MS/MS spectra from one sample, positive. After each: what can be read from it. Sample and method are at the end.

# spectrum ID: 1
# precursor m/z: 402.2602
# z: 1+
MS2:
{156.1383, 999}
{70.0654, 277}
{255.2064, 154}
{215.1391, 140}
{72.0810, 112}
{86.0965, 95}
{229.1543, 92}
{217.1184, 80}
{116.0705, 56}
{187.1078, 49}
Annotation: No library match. Tentative formulas, best first: C19H36N3O6+ (94% of fragment height). Small ions: 156.1383 C9H18NO+, 116.0705 C5H10NO2+, 86.0965 C5H12N+, 72.0810 C4H10N+, 70.0654 C4H8N+. Commonly read as 70.0654 (proline immonium), though other structures fit. Eluted at 1.6 min.

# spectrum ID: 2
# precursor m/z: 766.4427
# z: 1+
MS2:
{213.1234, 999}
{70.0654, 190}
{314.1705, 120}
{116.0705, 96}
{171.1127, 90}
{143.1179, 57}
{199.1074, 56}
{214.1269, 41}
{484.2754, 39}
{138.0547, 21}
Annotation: Ion formula probably C34H64N5O14+. Another ion of the same compound would help confirm this. Confidence 0.64. Eluted at 1.5 min.
Peak assignments: 314.1705: C14H24N3O5+ | 213.1234: C10H17N2O3+ | 199.1074: C9H15N2O3+ | 171.1127: C8H15N2O2+ | 143.1179: C7H15N2O+ | 116.0705: C5H10NO2+ | 70.0654: C4H8N+

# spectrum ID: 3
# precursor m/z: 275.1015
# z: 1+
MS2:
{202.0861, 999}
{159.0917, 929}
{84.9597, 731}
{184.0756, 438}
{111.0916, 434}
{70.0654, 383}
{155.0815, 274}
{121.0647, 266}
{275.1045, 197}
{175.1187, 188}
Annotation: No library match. Formula: undetermined. Small ions: 159.0917 C10H11N2+, 155.0815 C7H11N2O2+, 121.0647 C8H9O+, 111.0916 C6H11N2+, 70.0654 C4H8N+. Commonly read as 159.0917 (tryptophan immonium), 70.0654 (proline immonium), though other structures fit. Eluted at 1.2 min.

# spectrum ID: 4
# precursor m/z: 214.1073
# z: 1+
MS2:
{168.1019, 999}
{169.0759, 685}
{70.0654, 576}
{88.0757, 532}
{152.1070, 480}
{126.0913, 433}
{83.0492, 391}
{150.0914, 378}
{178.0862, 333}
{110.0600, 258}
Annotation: C10H16NO4+; most likely C10H15NO4 as [M+H]+. No structure assigned. Confidence 0.78. Eluted at 1.6 min.
Peak assignments: 178.0862: C10H12NO2+ loss of 2 H2O | 168.1019: C9H14NO2+ loss of CH2O2 | 152.1070: C9H14NO+ loss of CH2O3 | 150.0914: C9H12NO+ loss of CH2O2 + H2O | 126.0913: C7H12NO+ loss of C3H4O3 | 110.0600: C6H8NO+ | 88.0757: C4H10NO+ | 83.0492: C5H7O+ | 70.0654: C4H8N+

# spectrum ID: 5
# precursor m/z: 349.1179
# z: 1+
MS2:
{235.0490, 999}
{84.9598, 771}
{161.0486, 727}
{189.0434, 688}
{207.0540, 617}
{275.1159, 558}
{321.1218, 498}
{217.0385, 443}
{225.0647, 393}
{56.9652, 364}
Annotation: Likely calcium adduct ion: CaC13H25O8+. Confidence 0.61. Eluted at 1.6 min.

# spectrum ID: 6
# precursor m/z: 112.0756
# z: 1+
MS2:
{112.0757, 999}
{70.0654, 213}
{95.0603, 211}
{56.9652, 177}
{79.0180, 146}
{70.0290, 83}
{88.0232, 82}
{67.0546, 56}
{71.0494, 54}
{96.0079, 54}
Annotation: Composition C6H10NO+; not identified further. Eluted at 1.4 min.

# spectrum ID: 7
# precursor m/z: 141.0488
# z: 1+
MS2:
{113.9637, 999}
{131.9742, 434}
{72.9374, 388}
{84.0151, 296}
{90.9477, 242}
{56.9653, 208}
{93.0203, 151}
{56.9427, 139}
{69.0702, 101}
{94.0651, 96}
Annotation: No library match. Formula: undetermined. Small ions: 94.0651 C6H8N+. Eluted at 1.6 min.

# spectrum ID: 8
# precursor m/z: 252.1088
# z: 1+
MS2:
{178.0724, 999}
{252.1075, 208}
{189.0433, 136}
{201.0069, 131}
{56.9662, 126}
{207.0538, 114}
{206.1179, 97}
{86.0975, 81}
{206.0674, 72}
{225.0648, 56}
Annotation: C10H14N5O3+; most likely C10H13N5O3 as [M+H]+. No structure assigned. Confidence 0.83. Eluted at 1.5 min.
Peak assignments: 252.1075: C10H14N5O3+ (precursor) | 206.0674: C8H8N5O2+ loss of C2H6O | 178.0724: C7H8N5O+ loss of C3H6O2
Candidates for C10H13N5O3 [M+H]+, with the chance of each: CCOC(=O)C(C)Nc1nc2nc[nH]c2c(=O)[nH]1 (in silico) 15% | something else 85%

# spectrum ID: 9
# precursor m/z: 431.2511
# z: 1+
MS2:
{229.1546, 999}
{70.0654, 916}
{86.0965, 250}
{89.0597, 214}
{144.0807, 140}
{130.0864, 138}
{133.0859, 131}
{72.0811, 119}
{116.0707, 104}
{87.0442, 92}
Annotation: Ion formula probably C19H35N4O7+. A better scan would help confirm this. Confidence 0.67. Eluted at 1.6 min.
Peak assignments: 229.1546: C11H21N2O3+ | 144.0807: C10H10N+ | 130.0864: C6H12NO2+ | 116.0707: C5H10NO2+ | 89.0597: C4H9O2+ | 87.0442: C4H7O2+ | 86.0965: C5H12N+ | 72.0811: C4H10N+ | 70.0654: C4H8N+

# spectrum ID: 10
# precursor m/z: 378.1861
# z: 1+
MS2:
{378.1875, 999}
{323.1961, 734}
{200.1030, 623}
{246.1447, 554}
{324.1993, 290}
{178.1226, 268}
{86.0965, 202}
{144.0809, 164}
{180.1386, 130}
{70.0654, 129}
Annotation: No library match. Formula: undetermined. Precursor loses C5H8O4 to 246.1447. Small ions: 144.0809 C10H10N+, 86.0965 C5H12N+, 70.0654 C4H8N+. Commonly read as 86.0965 (leucine or isoleucine immonium), 70.0654 (proline immonium), though other structures fit. Eluted at 1.3 min.

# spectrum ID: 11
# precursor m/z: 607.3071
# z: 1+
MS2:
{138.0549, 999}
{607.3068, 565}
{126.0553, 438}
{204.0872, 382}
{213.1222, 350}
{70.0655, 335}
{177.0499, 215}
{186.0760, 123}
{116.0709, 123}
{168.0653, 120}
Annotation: Ion formula probably C26H44N6NaO9+. Another ion of the same compound would help confirm this. Confidence 0.64. Eluted at 1.8 min.
Peak assignments: 607.3068: C26H44N6NaO9+ (precursor) | 213.1222: C8H15N5O2+• | 186.0760: C8H12NO4+ | 168.0653: C8H10NO3+ | 138.0549: C7H8NO2+ | 126.0553: C6H8NO2+ | 116.0709: C5H10NO2+ | 70.0655: C4H8N+

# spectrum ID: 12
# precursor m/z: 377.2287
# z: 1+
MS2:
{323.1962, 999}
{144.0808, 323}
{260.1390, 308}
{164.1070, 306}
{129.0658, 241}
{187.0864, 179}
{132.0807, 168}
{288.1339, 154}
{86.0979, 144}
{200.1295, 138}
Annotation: C17H33N2O7+; most likely C17H32N2O7 as [M+H]+. No structure assigned. A better scan would help confirm this. Confidence 0.74. Eluted at 1.7 min.
Peak assignments: 323.1962: C17H27N2O4+ loss of 3 H2O | 187.0864: C11H11N2O+ | 164.1070: C10H14NO+ | 144.0808: C10H10N+ | 132.0807: C9H10N+ | 129.0658: C5H9N2O2+

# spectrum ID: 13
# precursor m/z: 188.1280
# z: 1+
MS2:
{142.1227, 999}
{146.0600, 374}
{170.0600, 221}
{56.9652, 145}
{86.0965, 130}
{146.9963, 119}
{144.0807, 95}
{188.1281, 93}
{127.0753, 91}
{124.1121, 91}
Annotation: C9H18NO3+; most likely C9H17NO3 as [M+H]+. No structure assigned. Likely class: Carboxylic acids and derivatives. Confidence 0.82. Eluted at 1.7 min.
Peak assignments: 188.1281: C9H18NO3+ (precursor) | 142.1227: C8H16NO+ loss of CH2O2 | 127.0753: C7H11O2+ loss of C2H7NO | 124.1121: C8H14N+ loss of CH2O2 + H2O | 86.0965: C5H12N+

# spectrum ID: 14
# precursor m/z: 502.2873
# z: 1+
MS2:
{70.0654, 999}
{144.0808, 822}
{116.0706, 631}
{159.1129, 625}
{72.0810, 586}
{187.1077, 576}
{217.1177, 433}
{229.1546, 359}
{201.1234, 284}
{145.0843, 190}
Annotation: [M+H]+ of C22H39N5O8; a weak lead is CC(C)C(NC(=O)C(N)CO)C(=O)NC(C(=O)NC(C(=O)N1CCCC1C(=O)O)C(C)O)C(C)C or something close to it. Likely class: Carboxylic acids and derivatives. Confidence 0.50. Eluted at 1.4 min.
Peak assignments: 229.1546: C11H21N2O3+ | 217.1177: C9H17N2O4+ | 201.1234: C9H17N2O3+ | 187.1077: C8H15N2O3+ | 159.1129: C7H15N2O2+ | 144.0808: C10H10N+ | 116.0706: C5H10NO2+ | 72.0810: C4H10N+ | 70.0654: C4H8N+
Candidates for C22H39N5O8 [M+H]+, with the chance of each: CC(C)C(NC(=O)C(N)CO)C(=O)NC(C(=O)NC(C(=O)N1CCCC1C(=O)O)C(C)O)C(C)C 15% | something else 85%

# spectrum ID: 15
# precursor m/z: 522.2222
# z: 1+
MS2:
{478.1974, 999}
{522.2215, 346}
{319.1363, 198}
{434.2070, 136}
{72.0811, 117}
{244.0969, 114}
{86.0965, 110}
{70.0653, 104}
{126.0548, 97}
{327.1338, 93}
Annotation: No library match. Tentative formulas, best first: C28H32N3O7+ (95% of fragment height). Small ions: 126.0548 C6H8NO2+, 86.0965 C5H12N+, 72.0811 C4H10N+, 70.0653 C4H8N+. Eluted at 1.7 min.

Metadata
Source: Homo sapiens
Mass spectrometer: Q Exactive
Study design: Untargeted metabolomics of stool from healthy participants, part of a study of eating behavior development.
Method: C18 RP-UHPLC, Q Exactive, positive mode
Clinical group: healthy
Material: stool
Extract: ethanol-water (9:1)
Study: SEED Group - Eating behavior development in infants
Tags: Metabolomics
